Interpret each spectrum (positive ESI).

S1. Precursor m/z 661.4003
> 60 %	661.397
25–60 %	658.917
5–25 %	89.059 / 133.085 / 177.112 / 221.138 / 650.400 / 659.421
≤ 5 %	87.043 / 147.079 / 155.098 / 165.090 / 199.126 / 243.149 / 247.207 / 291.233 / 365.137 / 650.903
Tentative composition C30H61O15+. RT 369 s.

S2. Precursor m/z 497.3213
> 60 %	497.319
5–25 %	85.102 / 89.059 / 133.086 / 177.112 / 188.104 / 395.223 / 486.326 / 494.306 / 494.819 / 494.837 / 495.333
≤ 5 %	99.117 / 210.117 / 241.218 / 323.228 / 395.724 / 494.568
By mass alone: 133.086 C6H13O3+, 99.117 C7H15+, 89.059 C4H9O2+. Commonly read as 133.086 (polyethylene glycol unit), 89.059 (polyethylene glycol unit), though other structures fit. Formula: undetermined. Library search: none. RT 380 s.

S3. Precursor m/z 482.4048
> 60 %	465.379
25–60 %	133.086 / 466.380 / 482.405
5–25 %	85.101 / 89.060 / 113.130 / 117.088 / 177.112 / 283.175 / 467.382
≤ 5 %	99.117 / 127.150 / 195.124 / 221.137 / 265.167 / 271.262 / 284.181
Ion C25H56NO7+, likely [M+NH4]+ of C25H52O7; structure open. RT 391 s.
Chance of each structure for C25H52O7 [M+NH4]+: CCCCCCCCCCCCCOCCOCCOCCOCCOCCOCCO 0.33; CC(C)CCCCCCCCCCOCCOCCOCCOCCOCCOCCO 0.15; other 0.52
Fragment ions: m/z 85.101 C6H13+; m/z 99.117 C7H15+; m/z 283.175 C12H27O7+; m/z 465.379 C25H53O7+; m/z 482.405 C25H56NO7+ precursor

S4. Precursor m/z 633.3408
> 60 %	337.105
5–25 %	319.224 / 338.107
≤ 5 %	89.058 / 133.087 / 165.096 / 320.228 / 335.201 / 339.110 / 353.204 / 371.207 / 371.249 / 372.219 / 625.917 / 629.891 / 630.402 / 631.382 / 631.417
Tentative composition C36H50NaO8+. RT 373 s.
Fragment ions: m/z 319.224 C18H32NaO3+; m/z 371.207 C19H31O7+

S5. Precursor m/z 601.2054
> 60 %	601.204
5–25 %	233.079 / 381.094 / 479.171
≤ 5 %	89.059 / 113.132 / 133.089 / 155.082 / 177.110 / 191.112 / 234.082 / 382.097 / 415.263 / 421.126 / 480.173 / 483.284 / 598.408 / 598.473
Tentative composition C32H34NaO10+. A better scan would help confirm this. RT 383 s.
Fragment ions: m/z 89.059 C4H9O2+; m/z 113.132 C8H17+; m/z 233.079 C11H14NaO4+; m/z 479.171 C27H27O8+; m/z 601.204 C32H34NaO10+ precursor

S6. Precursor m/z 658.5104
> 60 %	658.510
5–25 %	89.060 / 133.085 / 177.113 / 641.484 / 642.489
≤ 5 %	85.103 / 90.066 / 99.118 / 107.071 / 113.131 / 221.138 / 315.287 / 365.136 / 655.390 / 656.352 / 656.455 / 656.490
[M+NH4]+ of C33H68O11; a weak lead is C13-Alcohol-10-ethoxylate, CCCCCCCCCCCCCOCCOCCOCCOCCOCCOCCOCCOCCOCCOCCO or something close to it. Likely class: Organooxygen compounds. RT 384 s.
Chance of each structure for C33H68O11 [M+NH4]+: C13-Alcohol-10-ethoxylate, CCCCCCCCCCCCCOCCOCCOCCOCCOCCOCCOCCOCCOCCOCCO 0.40; CC(C)CCCCCCCCCCOCCOCCOCCOCCOCCOCCOCCOCCOCCOCCO 0.07; other 0.53
Fragment ions: m/z 89.060 C4H9O2+; m/z 133.085 C6H13O3+; m/z 177.113 C8H17O4+; m/z 221.138 C10H21O5+; m/z 315.287 C19H39O3+; m/z 641.484 C33H69O11+; m/z 658.510 C33H72NO11+ precursor

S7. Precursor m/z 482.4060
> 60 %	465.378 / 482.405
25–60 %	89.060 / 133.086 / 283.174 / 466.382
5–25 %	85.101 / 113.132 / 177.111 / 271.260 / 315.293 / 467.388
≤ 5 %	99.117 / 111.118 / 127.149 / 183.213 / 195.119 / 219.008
Ion C25H56NO7+, likely [M+NH4]+ of C25H52O7; structure open. RT 392 s.
Chance of each structure for C25H52O7 [M+NH4]+: CCCCCCCCCCCCCOCCOCCOCCOCCOCCOCCO 0.33; CC(C)CCCCCCCCCCOCCOCCOCCOCCOCCOCCO 0.15; other 0.52
Fragment ions: m/z 85.101 C6H13+; m/z 99.117 C7H15+; m/z 113.132 C8H17+; m/z 283.174 C12H27O7+; m/z 465.378 C25H53O7+; m/z 482.405 C25H56NO7+ precursor

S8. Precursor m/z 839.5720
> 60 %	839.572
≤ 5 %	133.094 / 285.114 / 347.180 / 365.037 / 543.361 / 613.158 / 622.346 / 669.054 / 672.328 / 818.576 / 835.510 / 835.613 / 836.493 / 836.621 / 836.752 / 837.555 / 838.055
Tentative composition C41H84NaO15+. Another ion of the same compound would help confirm this. RT 381 s.

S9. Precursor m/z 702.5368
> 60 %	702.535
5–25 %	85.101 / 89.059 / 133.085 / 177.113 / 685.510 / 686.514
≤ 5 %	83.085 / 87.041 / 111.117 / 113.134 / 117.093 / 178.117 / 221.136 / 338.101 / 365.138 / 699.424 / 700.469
[M+NH4]+ of C35H72O12; a weak lead is CCCCCCCCCCCCCOCCOCCOCCOCCOCCOCCOCCOCCOCCOCCOCCO or something close to it. Likely class: Organooxygen compounds. RT 385 s.
Chance of each structure for C35H72O12 [M+NH4]+: CCCCCCCCCCCCCOCCOCCOCCOCCOCCOCCOCCOCCOCCOCCOCCO 0.41; CC(C)CCCCCCCCCCOCCOCCOCCOCCOCCOCCOCCOCCOCCOCCOCCO 0.07; other 0.52
Fragment ions: m/z 83.085 C6H11+; m/z 85.101 C6H13+; m/z 89.059 C4H9O2+; m/z 111.117 C8H15+; m/z 133.085 C6H13O3+; m/z 685.510 C35H73O12+

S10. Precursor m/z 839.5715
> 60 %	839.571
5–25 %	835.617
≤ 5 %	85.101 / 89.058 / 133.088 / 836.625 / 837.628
Tentative composition C41H84NaO15+. Another ion of the same compound would help confirm this. RT 392 s.

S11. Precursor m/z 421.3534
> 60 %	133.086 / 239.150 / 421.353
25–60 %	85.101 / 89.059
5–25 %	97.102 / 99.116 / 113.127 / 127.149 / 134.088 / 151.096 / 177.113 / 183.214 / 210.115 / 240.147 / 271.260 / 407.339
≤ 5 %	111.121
Tentative composition C23H49O6+. A better scan would help confirm this. RT 393 s.
Chance of each structure for C23H48O6 [M+H]+: 2-[2-[2-[2-(2-tridecoxyethoxy)ethoxy]ethoxy]ethoxy]ethanol, CCCCCCCCCCCCCOCCOCCOCCOCCOCCO 0.20; other 0.80
Fragment ions: m/z 85.101 C6H13+; m/z 97.102 C7H13+; m/z 99.116 C7H15+; m/z 151.096 C6H15O4+; m/z 421.353 C23H49O6+ precursor

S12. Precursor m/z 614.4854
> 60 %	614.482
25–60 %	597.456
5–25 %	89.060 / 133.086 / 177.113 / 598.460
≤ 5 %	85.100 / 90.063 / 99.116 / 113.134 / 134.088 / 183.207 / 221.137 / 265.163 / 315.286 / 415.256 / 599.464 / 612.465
[M+NH4]+ of C31H64O10; a weak lead is CCCCCCCCCCCCCOCCOCCOCCOCCOCCOCCOCCOCCOCCO or something close to it. RT 391 s.
Chance of each structure for C31H64O10 [M+NH4]+: CCCCCCCCCCCCCOCCOCCOCCOCCOCCOCCOCCOCCOCCO 0.37; CC(C)CCCCCCCCCCOCCOCCOCCOCCOCCOCCOCCOCCOCCO 0.06; CCCCCCCCCCC(C)COCCOCCOCCOCCOCCOCCOCCOCCOCCO 0.04; other 0.53
Fragment ions: m/z 85.100 C6H13+; m/z 89.060 C4H9O2+; m/z 99.116 C7H15+; m/z 133.086 C6H13O3+; m/z 221.137 C10H21O5+; m/z 265.163 C12H25O6+; m/z 597.456 C31H65O10+; m/z 614.482 C31H68NO10+ precursor

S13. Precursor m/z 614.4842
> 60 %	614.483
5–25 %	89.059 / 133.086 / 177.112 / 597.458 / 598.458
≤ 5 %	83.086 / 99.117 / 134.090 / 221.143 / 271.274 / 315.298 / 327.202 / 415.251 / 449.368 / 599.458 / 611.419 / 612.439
[M+NH4]+ of C31H64O10; a weak lead is CCCCCCCCCCCCCOCCOCCOCCOCCOCCOCCOCCOCCOCCO or something close to it. Likely class: Organooxygen compounds. RT 387 s.
Chance of each structure for C31H64O10 [M+NH4]+: CCCCCCCCCCCCCOCCOCCOCCOCCOCCOCCOCCOCCOCCO 0.37; CC(C)CCCCCCCCCCOCCOCCOCCOCCOCCOCCOCCOCCOCCO 0.06; CCCCCCCCCCC(C)COCCOCCOCCOCCOCCOCCOCCOCCOCCO 0.04; other 0.53
Fragment ions: m/z 83.086 C6H11+; m/z 89.059 C4H9O2+; m/z 99.117 C7H15+; m/z 133.086 C6H13O3+; m/z 177.112 C8H17O4+; m/z 327.202 C14H31O8+; m/z 415.251 C18H39O10+; m/z 597.458 C31H65O10+; m/z 614.483 C31H68NO10+ precursor

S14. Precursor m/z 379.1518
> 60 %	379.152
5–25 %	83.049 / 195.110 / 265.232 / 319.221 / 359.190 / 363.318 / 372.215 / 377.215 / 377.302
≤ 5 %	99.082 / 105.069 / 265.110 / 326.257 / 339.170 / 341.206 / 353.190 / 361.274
By mass alone: 105.069 C8H9+, 83.049 C5H7O+. Formula: undetermined. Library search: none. RT 376 s.

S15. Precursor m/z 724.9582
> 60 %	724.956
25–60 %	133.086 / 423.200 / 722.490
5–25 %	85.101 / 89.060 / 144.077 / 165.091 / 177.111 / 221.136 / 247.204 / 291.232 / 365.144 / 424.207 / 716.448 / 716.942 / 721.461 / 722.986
By mass alone: 165.091 C10H13O2+, 133.086 C6H13O3+, 89.060 C4H9O2+, 85.101 C6H13+. Commonly read as 133.086 (polyethylene glycol unit), 89.060 (polyethylene glycol unit), though other structures fit. Formula: undetermined. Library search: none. RT 368 s.

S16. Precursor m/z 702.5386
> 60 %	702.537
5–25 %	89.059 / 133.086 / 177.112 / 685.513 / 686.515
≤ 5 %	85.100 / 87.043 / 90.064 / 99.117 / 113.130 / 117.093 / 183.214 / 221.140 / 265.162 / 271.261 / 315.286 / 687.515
Tentative composition C35H76NO12+. A better scan would help confirm this. RT 394 s.
Chance of each structure for C35H72O12 [M+NH4]+: CCCCCCCCCCCCCOCCOCCOCCOCCOCCOCCOCCOCCOCCOCCOCCO 0.12; other 0.88
Fragment ions: m/z 85.100 C6H13+; m/z 87.043 C4H7O2+; m/z 89.059 C4H9O2+; m/z 99.117 C7H15+; m/z 133.086 C6H13O3+; m/z 177.112 C8H17O4+; m/z 702.537 C35H76NO12+ precursor

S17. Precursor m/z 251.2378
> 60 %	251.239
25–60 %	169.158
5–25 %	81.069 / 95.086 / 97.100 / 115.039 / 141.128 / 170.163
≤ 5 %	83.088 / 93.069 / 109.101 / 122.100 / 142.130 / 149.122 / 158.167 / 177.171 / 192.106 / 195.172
By mass alone: 109.101 C8H13+, 81.069 C6H9+. Tentative formulas, best first: C17H31O+, score 0.42. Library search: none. RT 375 s.

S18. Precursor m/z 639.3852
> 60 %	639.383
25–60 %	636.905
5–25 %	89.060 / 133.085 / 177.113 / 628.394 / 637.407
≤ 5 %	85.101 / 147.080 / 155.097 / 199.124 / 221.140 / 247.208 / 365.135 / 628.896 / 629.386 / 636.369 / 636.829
By mass alone: 89.060 C4H9O2+, 85.101 C6H13+. Commonly read as 89.060 (polyethylene glycol unit), though other structures fit. Formula: undetermined. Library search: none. RT 370 s.

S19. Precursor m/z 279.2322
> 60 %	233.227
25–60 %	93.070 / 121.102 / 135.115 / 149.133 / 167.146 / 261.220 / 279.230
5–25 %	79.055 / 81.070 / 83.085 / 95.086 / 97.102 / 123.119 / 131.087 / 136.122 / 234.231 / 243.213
Composition C18H31O2+; not identified further. A better scan would help confirm this. RT 382 s.

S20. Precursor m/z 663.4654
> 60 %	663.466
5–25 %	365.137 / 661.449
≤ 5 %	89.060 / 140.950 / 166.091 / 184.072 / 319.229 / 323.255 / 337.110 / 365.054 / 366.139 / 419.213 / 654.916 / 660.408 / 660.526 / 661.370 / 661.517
Tentative composition C33H68NaO11+. Another ion of the same compound would help confirm this. RT 382 s.

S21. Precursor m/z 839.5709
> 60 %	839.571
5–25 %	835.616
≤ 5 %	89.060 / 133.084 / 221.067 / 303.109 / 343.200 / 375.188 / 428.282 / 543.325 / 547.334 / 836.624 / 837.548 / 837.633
Tentative composition C41H84NaO15+. Another ion of the same compound would help confirm this. RT 382 s.

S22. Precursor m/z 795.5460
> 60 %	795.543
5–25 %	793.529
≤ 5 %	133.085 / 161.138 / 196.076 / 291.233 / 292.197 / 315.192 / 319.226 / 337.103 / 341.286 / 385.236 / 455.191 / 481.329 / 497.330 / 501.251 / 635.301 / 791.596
Tentative composition C39H80NaO14+. Another ion of the same compound would help confirm this. RT 379 s.

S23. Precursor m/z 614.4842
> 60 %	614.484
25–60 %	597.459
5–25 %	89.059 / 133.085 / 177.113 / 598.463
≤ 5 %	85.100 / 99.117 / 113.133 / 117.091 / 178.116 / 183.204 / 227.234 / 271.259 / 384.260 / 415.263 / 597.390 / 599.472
Tentative composition C31H68NO10+. A better scan would help confirm this. RT 390 s.
Fragment ions: m/z 85.100 C6H13+; m/z 89.059 C4H9O2+; m/z 99.117 C7H15+; m/z 113.133 C8H17+; m/z 117.091 C6H13O2+; m/z 384.260 C17H38NO8+; m/z 597.459 C31H65O10+; m/z 614.484 C31H68NO10+ precursor

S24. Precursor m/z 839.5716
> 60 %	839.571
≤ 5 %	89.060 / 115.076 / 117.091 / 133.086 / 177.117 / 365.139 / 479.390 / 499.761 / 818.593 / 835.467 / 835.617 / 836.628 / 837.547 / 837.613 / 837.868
Tentative composition C41H84NaO15+. Another ion of the same compound would help confirm this. RT 383 s.

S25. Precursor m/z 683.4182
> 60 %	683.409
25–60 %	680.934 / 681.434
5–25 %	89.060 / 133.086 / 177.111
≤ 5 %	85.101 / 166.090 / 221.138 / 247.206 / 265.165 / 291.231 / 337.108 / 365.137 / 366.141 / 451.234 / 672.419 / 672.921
By mass alone: 133.086 C6H13O3+, 89.060 C4H9O2+, 85.101 C6H13+. Commonly read as 133.086 (polyethylene glycol unit), 89.060 (polyethylene glycol unit), though other structures fit. Formula: undetermined. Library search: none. RT 368 s.

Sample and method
MS platform: maXis
Run details: run type: blank
Dataset: Danone fermentation study
